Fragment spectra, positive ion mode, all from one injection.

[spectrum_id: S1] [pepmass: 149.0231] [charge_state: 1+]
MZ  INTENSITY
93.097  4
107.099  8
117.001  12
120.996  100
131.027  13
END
Best ion formula, uncertain: C8H5O3+. A better scan would help confirm this. Much of the strong signal is not assigned to this ion. RT = 0.8 min

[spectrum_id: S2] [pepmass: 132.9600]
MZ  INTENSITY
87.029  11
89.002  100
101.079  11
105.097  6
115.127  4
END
Likely inorganic or metal-containing ion. A better scan would help confirm this. Estimated probability 0.78. RT = 0.3 min

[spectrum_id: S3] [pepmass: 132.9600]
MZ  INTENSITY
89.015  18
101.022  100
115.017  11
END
Likely inorganic or metal-containing ion. A better scan would help confirm this. Estimated probability 0.78. RT = 1.5 min

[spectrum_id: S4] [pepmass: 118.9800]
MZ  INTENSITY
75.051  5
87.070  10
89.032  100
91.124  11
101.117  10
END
Likely inorganic or metal-containing ion. A better scan would help confirm this. Estimated probability 0.78. RT = 0.9 min

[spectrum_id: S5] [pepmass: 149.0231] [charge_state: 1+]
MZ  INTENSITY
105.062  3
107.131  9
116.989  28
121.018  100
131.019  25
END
Best ion formula, uncertain: C8H5O3+. A better scan would help confirm this. Much of the strong signal is not assigned to this ion. RT = 1.5 min

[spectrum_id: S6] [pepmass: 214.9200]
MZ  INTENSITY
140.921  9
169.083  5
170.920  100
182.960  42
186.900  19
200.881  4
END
Likely inorganic or metal-containing ion. A better scan would help confirm this. Estimated probability 0.78. RT = 1.6 min

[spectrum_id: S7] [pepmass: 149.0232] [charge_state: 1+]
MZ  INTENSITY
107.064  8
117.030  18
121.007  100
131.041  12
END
Best ion formula, uncertain: C8H5O3+. A better scan would help confirm this. Much of the strong signal is not assigned to this ion. RT = 0.3 min

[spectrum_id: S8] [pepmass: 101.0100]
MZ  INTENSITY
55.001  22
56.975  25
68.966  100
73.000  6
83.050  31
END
Likely inorganic or metal-containing ion. Estimated probability 0.80. RT = 1.5 min

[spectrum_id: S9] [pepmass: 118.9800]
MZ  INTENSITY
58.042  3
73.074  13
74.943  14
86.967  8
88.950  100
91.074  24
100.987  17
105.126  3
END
Likely inorganic or metal-containing ion. A better scan would help confirm this. Estimated probability 0.78. RT = 1.2 min

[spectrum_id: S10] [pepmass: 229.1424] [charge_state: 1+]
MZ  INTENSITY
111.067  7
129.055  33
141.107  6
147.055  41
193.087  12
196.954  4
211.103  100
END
The ion is C12H21O4+. A better scan would help confirm this. Much of the strong signal is not assigned to this ion. RT = 0.1 min

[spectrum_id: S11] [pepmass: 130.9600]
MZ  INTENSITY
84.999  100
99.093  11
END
Likely inorganic or metal-containing ion. A better scan would help confirm this. Estimated probability 0.78. RT = 1.7 min

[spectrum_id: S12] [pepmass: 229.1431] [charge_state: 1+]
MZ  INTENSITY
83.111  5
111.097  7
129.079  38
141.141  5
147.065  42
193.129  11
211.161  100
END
Best ion formula, uncertain: C12H21O4+. A better scan would help confirm this. Much of the strong signal is not assigned to this ion. RT = 1.3 min

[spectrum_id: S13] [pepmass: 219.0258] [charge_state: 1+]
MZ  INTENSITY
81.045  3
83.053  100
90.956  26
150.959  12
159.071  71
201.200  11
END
Likely inorganic or metal-containing ion. A better scan would help confirm this. Estimated probability 0.76. RT = 1.9 min

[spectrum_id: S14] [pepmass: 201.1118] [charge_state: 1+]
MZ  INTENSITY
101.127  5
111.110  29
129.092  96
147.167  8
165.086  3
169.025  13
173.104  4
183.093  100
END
Best ion formula, uncertain: C10H17O4+. A better scan would help confirm this. Much of the strong signal is not assigned to this ion. RT = 1.3 min

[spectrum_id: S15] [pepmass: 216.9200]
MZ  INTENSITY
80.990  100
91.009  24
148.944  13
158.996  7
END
Likely inorganic or metal-containing ion. A better scan would help confirm this. Estimated probability 0.78. RT = 1.8 min

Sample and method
Species: Homo sapiens
Mass spectrometer: LTQ Orbitrap Velos (Thermo Scientific)
Sample: material: maternal plasma
Study: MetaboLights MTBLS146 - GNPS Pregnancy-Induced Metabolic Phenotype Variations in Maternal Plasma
Keywords: Homo sapiens
